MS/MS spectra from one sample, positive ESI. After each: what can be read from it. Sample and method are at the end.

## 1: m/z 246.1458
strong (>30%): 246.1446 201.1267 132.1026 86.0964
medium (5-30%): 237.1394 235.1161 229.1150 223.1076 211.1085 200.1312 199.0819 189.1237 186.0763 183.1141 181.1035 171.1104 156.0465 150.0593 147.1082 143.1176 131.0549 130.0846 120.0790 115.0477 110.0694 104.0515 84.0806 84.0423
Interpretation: C10H20N3O4+; most likely C10H19N3O4 as [M+H]+. No structure assigned. Likely class: Carboxylic acids and derivatives. Retention time: 1.6 min.
Candidates for C10H19N3O4 [M+H]+, with the chance of each: Gly-Gly-Ile, CCC(C)C(NC(=O)CNC(=O)CN)C(=O)O 21%; Gly-Gly-Leu, CC(C)CC(NC(=O)CNC(=O)CN)C(=O)O 7%; Asn-Leu, CC(C)CC(NC(=O)C(N)CC(N)=O)C(=O)O 3%; other 69%
Assigned peaks: 84.0806 C5H10N+; 86.0964 C5H12N+; 132.1026 C6H14NO2+; 143.1176 C7H15N2O+; 186.0763 C8H12NO4+ (C2H8N2 lost); 189.1237 C8H17N2O3+ (C2H3NO lost); 211.1085 C10H15N2O3+ (H2O + NH3 lost); 246.1446 precursor

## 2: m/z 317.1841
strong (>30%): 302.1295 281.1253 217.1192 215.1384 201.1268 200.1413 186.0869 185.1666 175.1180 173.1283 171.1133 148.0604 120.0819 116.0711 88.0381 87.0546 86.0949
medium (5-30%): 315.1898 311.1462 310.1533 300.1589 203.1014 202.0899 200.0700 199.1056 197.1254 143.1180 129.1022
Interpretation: Tentative composition C13H25N4O5+. This scan alone may not settle the call. Retention time: 1.6 min.

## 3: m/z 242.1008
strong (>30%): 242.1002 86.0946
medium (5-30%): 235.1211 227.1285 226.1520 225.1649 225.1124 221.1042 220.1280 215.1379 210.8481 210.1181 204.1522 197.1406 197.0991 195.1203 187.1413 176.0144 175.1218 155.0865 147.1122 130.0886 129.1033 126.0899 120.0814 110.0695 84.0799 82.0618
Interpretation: The ion is C9H17NNaO5+. This ion alone may not settle the call. Retention time: 1.7 min.

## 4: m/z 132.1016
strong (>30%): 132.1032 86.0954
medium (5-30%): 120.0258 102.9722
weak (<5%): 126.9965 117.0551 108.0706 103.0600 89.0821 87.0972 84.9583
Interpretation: The ion is C6H14NO2+. This scan alone may not settle the call. Retention time: 1.6 min.

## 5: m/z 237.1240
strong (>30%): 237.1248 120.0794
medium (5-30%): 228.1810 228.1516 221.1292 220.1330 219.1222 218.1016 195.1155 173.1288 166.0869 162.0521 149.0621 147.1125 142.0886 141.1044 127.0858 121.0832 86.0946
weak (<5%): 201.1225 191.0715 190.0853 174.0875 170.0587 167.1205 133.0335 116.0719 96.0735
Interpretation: Tentative composition C12H17N2O3+. Retention time: 1.7 min.

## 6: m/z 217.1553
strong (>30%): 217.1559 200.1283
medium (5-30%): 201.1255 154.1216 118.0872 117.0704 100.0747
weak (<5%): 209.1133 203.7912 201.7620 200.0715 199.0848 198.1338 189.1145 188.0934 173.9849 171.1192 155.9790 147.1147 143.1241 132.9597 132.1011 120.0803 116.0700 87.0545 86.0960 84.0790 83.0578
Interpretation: C10H21N2O3+; most likely C10H20N2O3 as [M+H]+. No structure assigned. This scan alone may not settle the call. Retention time: 1.6 min.
Candidates for C10H20N2O3 [M+H]+, with the chance of each: 2-(5-aminopentanoylamino)-3-methylbutanoic acid, CC(C)C(NC(=O)CCCCN)C(=O)O 17%; other 83%
Assigned peaks: 86.0960 C5H12N+; 87.0545 C3H7N2O+; 116.0700 C5H10NO2+; 117.0704 C9H9+; 118.0872 C5H12NO2+ (C5H9NO lost); 120.0803 C8H10N+ (C2H11NO3 lost); 132.1011 C6H14NO2+ (C4H7NO lost); 200.1283 C10H18NO3+ (NH3 lost); 217.1559 precursor

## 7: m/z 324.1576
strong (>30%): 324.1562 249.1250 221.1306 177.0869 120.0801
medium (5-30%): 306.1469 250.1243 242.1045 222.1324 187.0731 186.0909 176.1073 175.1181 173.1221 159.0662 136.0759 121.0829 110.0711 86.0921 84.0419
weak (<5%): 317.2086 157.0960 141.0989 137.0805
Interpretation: Tentatively Phe-Thr-Gly, CC(O)C(NC(=O)C(N)Cc1ccccc1)C(=O)NCC(=O)O or a related isomer (C15H21N3O5, [M+H]+). Retention time: 1.7 min.
Candidates for C15H21N3O5 [M+H]+, with the chance of each: Phe-Thr-Gly, CC(O)C(NC(=O)C(N)Cc1ccccc1)C(=O)NCC(=O)O 52%; other 48%
Assigned peaks: 110.0711 C5H8N3+; 120.0801 C8H10N+; 136.0759 C8H10NO+; 137.0805 C5H13O4+; 159.0662 C7H11O4+; 176.1073 C11H14NO+; 177.0869 C6H13N2O4+; 186.0909 C12H12NO+; 249.1250 C13H17N2O3+ (C2H5NO2 lost); 306.1469 C15H20N3O4+ (H2O lost); 324.1562 precursor

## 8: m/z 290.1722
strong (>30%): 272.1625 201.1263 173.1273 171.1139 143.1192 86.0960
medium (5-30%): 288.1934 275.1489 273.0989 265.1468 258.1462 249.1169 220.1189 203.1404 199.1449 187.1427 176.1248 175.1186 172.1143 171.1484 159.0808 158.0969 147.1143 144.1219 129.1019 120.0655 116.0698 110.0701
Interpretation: Tentative composition C12H24N3O5+. Retention time: 1.6 min.

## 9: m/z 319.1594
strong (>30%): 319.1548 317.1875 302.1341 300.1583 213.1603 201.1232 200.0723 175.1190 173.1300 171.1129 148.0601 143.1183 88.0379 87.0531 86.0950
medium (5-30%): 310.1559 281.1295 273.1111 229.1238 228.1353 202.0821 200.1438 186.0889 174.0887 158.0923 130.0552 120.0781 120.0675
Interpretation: Low-mass fragments fit 158.0923 C6H12N3O2+. Formula: undetermined. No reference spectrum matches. Retention time: 1.6 min.

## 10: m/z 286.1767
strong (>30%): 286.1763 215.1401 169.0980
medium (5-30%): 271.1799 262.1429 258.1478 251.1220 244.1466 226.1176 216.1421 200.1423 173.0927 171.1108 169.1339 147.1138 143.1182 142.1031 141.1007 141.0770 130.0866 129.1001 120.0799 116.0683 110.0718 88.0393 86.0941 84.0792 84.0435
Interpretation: Tentative composition C13H24N3O4+. Retention time: 1.7 min.
Assigned peaks: 88.0393 C3H6NO2+; 110.0718 C5H8N3+; 130.0866 C6H12NO2+; 143.1182 C7H15N2O+; 147.1138 C6H15N2O2+; 169.0980 C8H13N2O2+; 169.1339 C9H17N2O+; 173.0927 C7H13N2O3+; 215.1401 C10H19N2O3+ (C3H5NO lost); 286.1763 precursor

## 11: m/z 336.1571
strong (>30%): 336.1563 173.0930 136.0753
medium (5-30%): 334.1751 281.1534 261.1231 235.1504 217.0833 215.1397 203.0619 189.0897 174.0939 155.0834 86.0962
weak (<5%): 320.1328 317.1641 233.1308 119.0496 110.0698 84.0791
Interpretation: Tentative composition C16H22N3O5+. Retention time: 1.7 min.
Candidates for C16H21N3O5 [M+H]+, with the chance of each: Tyr-Pro-Gly, NC(Cc1ccc(O)cc1)C(=O)N1CCCC1C(=O)NCC(=O)O 10%; other 90%
Assigned peaks: 86.0962 C5H12N+; 119.0496 C8H7O+; 136.0753 C8H10NO+; 173.0930 C7H13N2O3+; 215.1397 C10H19N2O3+; 217.0833 C8H13N2O5+; 261.1231 C14H17N2O3+ (C2H5NO2 lost); 336.1563 precursor

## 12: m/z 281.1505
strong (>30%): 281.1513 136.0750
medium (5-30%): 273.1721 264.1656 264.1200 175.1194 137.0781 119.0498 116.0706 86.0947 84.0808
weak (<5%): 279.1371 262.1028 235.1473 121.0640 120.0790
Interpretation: Tentatively Tyrosyl-Valine, CC(C)C(NC(=O)C(N)Cc1ccc(O)cc1)C(=O)O or a related isomer (C14H20N2O4, [M+H]+). Likely class: Carboxylic acids and derivatives. Retention time: 1.7 min.
Candidates for C14H20N2O4 [M+H]+, with the chance of each: Tyrosyl-Valine, CC(C)C(NC(=O)C(N)Cc1ccc(O)cc1)C(=O)O 22%; CCCC(NC(=O)C(N)Cc1ccc(O)cc1)C(=O)O (in silico) 3%; other 75%
Assigned peaks: 84.0808 C5H10N+; 116.0706 C5H10NO2+; 119.0498 C8H7O+; 121.0640 C8H9O+; 136.0750 C8H10NO+; 281.1513 precursor

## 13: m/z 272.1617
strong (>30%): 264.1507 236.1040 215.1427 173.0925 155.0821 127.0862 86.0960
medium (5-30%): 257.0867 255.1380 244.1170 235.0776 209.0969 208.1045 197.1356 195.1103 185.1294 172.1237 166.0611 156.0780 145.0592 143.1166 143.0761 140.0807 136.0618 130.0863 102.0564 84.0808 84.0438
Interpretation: Low-mass fragments fit 173.0925 C7H13N2O3+, 86.0960 C5H12N+, 84.0808 C5H10N+, 84.0438 C4H6NO+. Formula: undetermined. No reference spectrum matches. Retention time: 1.6 min.

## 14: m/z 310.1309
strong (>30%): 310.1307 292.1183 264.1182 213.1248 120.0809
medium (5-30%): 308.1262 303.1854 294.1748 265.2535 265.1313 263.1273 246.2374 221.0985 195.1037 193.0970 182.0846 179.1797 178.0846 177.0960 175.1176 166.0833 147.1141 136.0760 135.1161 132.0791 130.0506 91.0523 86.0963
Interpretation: The ion is C15H20NO6+. This scan alone may not settle the call. Retention time: 1.6 min.

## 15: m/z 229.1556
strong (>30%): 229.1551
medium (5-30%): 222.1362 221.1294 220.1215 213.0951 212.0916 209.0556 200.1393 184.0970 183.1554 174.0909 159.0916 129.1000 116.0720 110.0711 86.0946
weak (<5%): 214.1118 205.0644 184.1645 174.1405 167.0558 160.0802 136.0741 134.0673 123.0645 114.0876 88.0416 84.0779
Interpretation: Tentative composition C11H21N2O3+. This scan alone may not settle the call. Retention time: 1.6 min.

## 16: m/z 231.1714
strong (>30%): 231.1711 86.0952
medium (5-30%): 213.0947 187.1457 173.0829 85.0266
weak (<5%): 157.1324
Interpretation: The ion is C11H23N2O3+. This scan alone may not settle the call. Retention time: 1.7 min.

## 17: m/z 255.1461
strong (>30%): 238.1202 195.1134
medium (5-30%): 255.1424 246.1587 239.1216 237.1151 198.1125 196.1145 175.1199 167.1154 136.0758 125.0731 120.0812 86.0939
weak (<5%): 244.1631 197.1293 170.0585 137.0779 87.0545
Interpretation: Tentative composition C11H19N4O3+. This scan alone may not settle the call. Retention time: 1.7 min.

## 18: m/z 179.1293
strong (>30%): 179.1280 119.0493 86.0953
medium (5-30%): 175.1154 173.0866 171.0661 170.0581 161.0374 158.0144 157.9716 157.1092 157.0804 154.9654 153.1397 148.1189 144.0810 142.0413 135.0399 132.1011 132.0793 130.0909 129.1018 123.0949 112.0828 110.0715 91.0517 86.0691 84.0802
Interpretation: Low-mass fragments fit 84.0802 C5H10N+. Formula: undetermined. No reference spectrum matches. Retention time: 1.6 min.

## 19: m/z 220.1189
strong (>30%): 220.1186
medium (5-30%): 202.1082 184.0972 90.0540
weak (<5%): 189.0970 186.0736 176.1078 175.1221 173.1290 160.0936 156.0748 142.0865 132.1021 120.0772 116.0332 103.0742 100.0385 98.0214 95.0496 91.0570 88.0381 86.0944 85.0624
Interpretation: Tentatively pantothenic acid, CC(C)(CO)C(O)C(=O)NCCC(=O)O or a related isomer (C9H17NO5, [M+H]+). This scan alone may not settle the call. Retention time: 1.7 min.
Candidates for C9H17NO5 [M+H]+, with the chance of each: pantothenic acid, CC(C)(CO)C(O)C(=O)NCCC(=O)O 32%; other 68%
Assigned peaks: 95.0496 C6H7O+; 100.0385 C4H6NO2+; 132.1021 C6H14NO2+ (C3H4O3 lost); 142.0865 C7H12NO2+ (C2H6O3 lost); 184.0972 C9H14NO3+ (2 H2O lost); 202.1082 C9H16NO4+ (H2O lost); 220.1186 precursor

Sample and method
Organism or sample type: Mus musculus
Instrument: maXis
Preparation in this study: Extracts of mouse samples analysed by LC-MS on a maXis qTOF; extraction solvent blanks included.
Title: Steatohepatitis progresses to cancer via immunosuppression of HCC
Tags: HCC, NAFLD, NASH
